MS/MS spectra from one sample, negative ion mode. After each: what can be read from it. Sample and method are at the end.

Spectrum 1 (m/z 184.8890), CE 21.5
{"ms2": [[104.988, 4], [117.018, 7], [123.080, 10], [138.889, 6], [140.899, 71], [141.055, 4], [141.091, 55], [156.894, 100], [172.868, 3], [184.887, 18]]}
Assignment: Mass differences fit CO to 156.894, CO2 to 140.899. The spectrum may be mixed. Retention 1793 s.

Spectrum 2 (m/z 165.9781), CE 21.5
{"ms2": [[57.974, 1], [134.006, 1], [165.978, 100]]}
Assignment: Likely inorganic or metal-containing ion. A better scan would help confirm this. Confidence 0.78. Retention 1800 s.

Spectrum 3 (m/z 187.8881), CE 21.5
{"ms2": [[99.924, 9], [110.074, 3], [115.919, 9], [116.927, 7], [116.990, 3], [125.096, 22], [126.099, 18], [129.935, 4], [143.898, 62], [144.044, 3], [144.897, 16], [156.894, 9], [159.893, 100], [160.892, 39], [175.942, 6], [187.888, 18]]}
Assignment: Likely inorganic or metal-containing ion. Confidence 0.80. Retention 1801 s.

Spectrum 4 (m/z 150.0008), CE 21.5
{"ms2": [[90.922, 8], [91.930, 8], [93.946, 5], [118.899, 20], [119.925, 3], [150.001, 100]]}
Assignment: Likely inorganic or metal-containing ion. Confidence 0.80. Retention 1811 s.

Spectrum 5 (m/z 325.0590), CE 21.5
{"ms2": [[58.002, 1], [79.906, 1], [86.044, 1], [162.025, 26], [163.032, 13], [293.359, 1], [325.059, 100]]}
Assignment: Best ion formula, uncertain: C16H13N4S2-. A better scan would help confirm this. Retention 1820 s.

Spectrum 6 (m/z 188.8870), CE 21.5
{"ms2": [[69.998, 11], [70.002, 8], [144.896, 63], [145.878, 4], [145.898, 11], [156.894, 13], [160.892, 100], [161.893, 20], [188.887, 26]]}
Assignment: Likely inorganic or metal-containing ion. Confidence 0.80. Retention 1823 s.

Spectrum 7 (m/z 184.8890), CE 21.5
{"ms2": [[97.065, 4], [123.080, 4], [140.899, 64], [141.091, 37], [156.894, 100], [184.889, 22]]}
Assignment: Mass differences fit CO to 156.894, CO2 to 140.899. The spectrum may be mixed. Retention 1824 s.

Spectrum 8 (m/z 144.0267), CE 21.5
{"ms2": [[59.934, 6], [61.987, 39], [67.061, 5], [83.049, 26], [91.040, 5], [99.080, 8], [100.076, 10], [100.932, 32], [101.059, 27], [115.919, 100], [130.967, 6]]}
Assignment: Likely inorganic or metal-containing ion. Confidence 0.80. Retention 1856 s.

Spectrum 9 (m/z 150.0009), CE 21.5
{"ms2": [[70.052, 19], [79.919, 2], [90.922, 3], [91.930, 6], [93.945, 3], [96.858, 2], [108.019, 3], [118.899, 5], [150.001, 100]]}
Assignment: Likely inorganic or metal-containing ion. Confidence 0.65. Retention 1864 s.

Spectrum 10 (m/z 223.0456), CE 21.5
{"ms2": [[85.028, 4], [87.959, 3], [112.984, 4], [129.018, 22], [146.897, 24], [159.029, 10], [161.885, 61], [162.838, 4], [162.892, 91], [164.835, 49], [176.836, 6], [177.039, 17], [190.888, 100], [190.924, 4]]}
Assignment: Likely inorganic or metal-containing ion. Confidence 0.80. The spectrum may be mixed. Retention 1865 s.

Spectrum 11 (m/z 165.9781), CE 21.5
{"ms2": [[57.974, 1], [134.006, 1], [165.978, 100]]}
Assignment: Likely inorganic or metal-containing ion. A better scan would help confirm this. Confidence 0.78. Retention 1890 s.

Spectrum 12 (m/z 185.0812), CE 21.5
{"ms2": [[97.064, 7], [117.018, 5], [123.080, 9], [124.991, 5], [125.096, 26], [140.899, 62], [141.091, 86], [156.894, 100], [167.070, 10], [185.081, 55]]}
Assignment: Mass differences fit CO2 to 141.091. The spectrum may be mixed. Retention 1898 s.

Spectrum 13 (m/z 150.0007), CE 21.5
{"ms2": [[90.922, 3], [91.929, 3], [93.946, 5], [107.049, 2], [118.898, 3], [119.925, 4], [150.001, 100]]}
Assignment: Likely inorganic or metal-containing ion. Confidence 0.80. Retention 1908 s.

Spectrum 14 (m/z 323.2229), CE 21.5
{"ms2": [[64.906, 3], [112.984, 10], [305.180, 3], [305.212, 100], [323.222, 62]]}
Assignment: Ion C19H31O4-, likely [M-H]- of C19H32O4; structure open. Confidence 0.74. Retention 1929 s.
Peaks: 323.222 C19H31O4- (precursor); 305.212 C19H29O3-

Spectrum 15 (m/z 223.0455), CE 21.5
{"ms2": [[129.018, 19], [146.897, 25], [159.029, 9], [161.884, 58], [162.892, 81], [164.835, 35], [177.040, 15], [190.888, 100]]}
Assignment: Likely inorganic or metal-containing ion. Confidence 0.80. The spectrum may be mixed. Retention 1930 s.

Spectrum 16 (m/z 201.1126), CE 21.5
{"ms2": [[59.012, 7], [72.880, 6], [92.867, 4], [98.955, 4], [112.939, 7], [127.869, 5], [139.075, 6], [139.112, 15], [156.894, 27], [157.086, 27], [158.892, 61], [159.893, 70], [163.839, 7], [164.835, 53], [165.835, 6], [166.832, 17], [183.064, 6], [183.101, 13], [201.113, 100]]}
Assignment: Best ion formula, uncertain: C10H17O4-. The spectrum may be mixed. Retention 1955 s.

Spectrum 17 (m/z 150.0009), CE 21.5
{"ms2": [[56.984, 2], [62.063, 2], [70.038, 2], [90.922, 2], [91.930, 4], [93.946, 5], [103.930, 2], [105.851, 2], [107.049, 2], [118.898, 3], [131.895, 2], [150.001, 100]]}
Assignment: Likely inorganic or metal-containing ion. Confidence 0.80. Retention 1967 s.

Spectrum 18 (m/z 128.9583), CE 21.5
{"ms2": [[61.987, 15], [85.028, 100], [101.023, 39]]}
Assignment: Likely inorganic or metal-containing ion. A better scan would help confirm this. Confidence 0.78. The spectrum may be mixed. Retention 1979 s.

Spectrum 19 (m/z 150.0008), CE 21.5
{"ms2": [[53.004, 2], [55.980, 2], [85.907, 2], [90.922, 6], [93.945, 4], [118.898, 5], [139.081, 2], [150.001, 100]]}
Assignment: Likely inorganic or metal-containing ion. Confidence 0.65. Retention 1995 s.

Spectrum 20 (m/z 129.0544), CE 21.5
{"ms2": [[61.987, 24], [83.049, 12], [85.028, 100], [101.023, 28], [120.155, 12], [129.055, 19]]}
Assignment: No confident match or formula. The spectrum may be mixed. Retention 2045 s.

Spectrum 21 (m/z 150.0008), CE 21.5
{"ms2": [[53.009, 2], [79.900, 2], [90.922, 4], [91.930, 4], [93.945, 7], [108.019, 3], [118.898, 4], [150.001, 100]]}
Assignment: Likely inorganic or metal-containing ion. Confidence 0.80. Retention 2053 s.

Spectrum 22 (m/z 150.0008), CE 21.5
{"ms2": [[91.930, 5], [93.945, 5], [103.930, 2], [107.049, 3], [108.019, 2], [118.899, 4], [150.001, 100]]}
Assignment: Likely inorganic or metal-containing ion. Confidence 0.80. Retention 2074 s.

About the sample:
Organism or sample type: Solanum lycopersicum
Acquired on: Thermo Q Exactive Plus Orbitrap
Strain: Moneymaker
Method: C30 reversed phase, negative mode
Extract: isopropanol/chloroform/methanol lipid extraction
Material: roots
Treatment: control (no waterlogging)
Sample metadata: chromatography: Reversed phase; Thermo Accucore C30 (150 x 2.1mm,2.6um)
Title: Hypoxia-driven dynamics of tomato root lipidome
